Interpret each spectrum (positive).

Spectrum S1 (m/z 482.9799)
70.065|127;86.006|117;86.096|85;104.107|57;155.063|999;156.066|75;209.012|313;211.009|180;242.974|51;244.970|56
Fragments with one fitting formula: 104.107 C5H14NO+, 86.096 C5H12N+, 70.065 C4H8N+. tR 11.9 min.

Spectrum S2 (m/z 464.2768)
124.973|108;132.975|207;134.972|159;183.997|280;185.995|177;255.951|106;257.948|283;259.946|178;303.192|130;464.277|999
The ion is C27H39NNaO4+. This ion alone may not settle the call. tR 11.3 min.

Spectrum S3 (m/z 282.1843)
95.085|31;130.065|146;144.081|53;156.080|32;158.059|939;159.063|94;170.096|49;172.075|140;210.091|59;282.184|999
Likely formula C19H23NO ([M+H]+, ion C19H24NO+). tR 11.7 min.
Peak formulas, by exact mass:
  282.184 = precursor
  210.091 = C14H12NO+ (loss of C5H12)
  172.075 = C11H10NO+
  170.096 = C12H12N+
  158.059 = C10H8NO+
  144.081 = C10H10N+
  130.065 = C9H8N+

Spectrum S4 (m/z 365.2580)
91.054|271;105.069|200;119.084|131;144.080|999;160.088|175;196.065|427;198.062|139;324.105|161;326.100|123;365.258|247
Best ion formula, uncertain: C24H33N2O+. tR 11.8 min.
Peak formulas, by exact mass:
  365.258 = precursor
  160.088 = C11H12O+•
  144.080 = C10H10N+
  119.084 = C9H11+
  105.069 = C8H9+
  91.054 = C7H7+

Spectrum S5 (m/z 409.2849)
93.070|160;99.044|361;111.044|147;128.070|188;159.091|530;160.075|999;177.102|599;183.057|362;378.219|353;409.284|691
Likely formula C26H36N2O2 ([M+H]+, ion C26H37N2O2+). tR 11.1 min.
Peak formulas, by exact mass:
  409.284 = precursor
  177.102 = C10H13N2O+
  160.075 = C10H10NO+
  159.091 = C10H11N2+
  128.070 = C6H10NO2+
  111.044 = C6H7O2+
  99.044 = C5H7O2+
  93.070 = C7H9+

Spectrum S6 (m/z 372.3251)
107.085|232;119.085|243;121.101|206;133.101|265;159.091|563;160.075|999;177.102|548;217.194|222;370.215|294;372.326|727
Fragments with one fitting formula: 159.091 C10H11N2+, 133.101 C10H13+, 121.101 C9H13+, 119.085 C9H11+, 107.085 C8H11+. Often a marker: 159.091 (tryptophan immonium); isomers are possible. tR 11.7 min.

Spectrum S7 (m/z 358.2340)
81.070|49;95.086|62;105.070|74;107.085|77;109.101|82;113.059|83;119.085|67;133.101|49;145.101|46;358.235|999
Best ion formula, uncertain: C20H33NNaO3+. tR 11.5 min.
Peak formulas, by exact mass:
  358.235 = precursor
  145.101 = C11H13+
  133.101 = C10H13+
  119.085 = C9H11+
  113.059 = C6H9O2+
  109.101 = C8H13+
  107.085 = C8H11+
  105.070 = C8H9+
  95.086 = C7H11+
  81.070 = C6H9+

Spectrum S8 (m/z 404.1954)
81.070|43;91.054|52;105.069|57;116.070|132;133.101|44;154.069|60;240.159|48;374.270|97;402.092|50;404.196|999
Fragments with one fitting formula: 133.101 C10H13+, 116.070 C5H10NO2+, 105.069 C8H9+, 91.054 C7H7+, 81.070 C6H9+. Often a marker: 91.054 (benzyl or tropylium); isomers are possible. tR 11.4 min.

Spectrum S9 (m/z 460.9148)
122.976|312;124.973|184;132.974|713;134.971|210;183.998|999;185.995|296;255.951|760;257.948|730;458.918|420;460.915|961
Reads as inorganic or metal-containing ion. tR 11.2 min.

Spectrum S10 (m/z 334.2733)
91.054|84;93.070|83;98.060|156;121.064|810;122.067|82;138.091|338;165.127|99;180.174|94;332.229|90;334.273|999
Best ion formula, uncertain: C21H36NO2+. tR 11.8 min.
Peak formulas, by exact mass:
  334.273 = precursor
  180.174 = C12H22N+
  165.127 = C11H17O+
  138.091 = C8H12NO+
  121.064 = C8H9O+
  98.060 = C5H8NO+
  93.070 = C7H9+
  91.054 = C7H7+

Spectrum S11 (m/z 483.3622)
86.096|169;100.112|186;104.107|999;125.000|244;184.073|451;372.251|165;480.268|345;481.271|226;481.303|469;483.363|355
Likely the lipid LPC O-16:0 (C24H52NO6P, [M+H]+). What was isolated is the M+1 isotope of that ion. tR 10.7 min.

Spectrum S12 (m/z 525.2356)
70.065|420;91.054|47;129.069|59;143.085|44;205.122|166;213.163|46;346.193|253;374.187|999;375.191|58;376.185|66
Fragments with one fitting formula: 129.069 C10H9+, 70.065 C4H8N+. Often a marker: 70.065 (proline immonium); isomers are possible. tR 11.2 min.

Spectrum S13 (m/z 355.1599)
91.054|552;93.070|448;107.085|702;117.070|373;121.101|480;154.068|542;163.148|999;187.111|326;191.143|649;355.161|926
Fragments with one fitting formula: 121.101 C9H13+, 117.070 C9H9+, 107.085 C8H11+, 93.070 C7H9+, 91.054 C7H7+. Often a marker: 91.054 (benzyl or tropylium); isomers are possible. tR 10.6 min.

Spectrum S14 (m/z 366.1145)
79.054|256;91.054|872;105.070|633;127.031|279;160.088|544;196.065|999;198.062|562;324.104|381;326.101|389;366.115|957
Tentatively Taveuniamide F, CC(=O)NC(CCCC#CC=CCl)CCCCCCC(Cl)Cl or a related isomer (C17H26Cl3NO, [M+H]+). tR 11.7 min.
Peak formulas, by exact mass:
  366.115 = precursor
  324.104 = C15H25Cl3N+ (loss of C2H2O)
  196.065 = C8H16Cl2N+
  160.088 = C8H15ClN+
  127.031 = C7H8Cl+
  105.070 = C8H9+
  91.054 = C7H7+
  79.054 = C6H7+
Chance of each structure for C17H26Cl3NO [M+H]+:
  Taveuniamide F, CC(=O)NC(CCCC#CC=CCl)CCCCCCC(Cl)Cl: 67%
  none of these: 33%

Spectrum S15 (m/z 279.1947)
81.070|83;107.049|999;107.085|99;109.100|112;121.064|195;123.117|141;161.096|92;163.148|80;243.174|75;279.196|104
Likely formula C17H26O3 ([M+H]+, ion C17H27O3+). tR 11.8 min.
Peak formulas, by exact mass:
  279.196 = precursor
  243.174 = C17H23O+ (loss of 2 H2O)
  163.148 = C12H19+
  161.096 = C11H13O+
  123.117 = C9H15+
  121.064 = C8H9O+
  109.100 = C8H13+
  107.085 = C8H11+
  107.049 = C7H7O+
  81.070 = C6H9+
Chance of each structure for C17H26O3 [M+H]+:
  11-(4-hydroxyphenyl)undecanoic acid, O=C(O)CCCCCCCCCCc1ccc(O)cc1: 33%
  none of these: 67%

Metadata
Species: Callyspongia (sponge)
Extract: dichloromethane-methanol (1:1)
Material: frozen sponge tissue
Method: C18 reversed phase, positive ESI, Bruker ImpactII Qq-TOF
Setting: Solomon Islands
Study: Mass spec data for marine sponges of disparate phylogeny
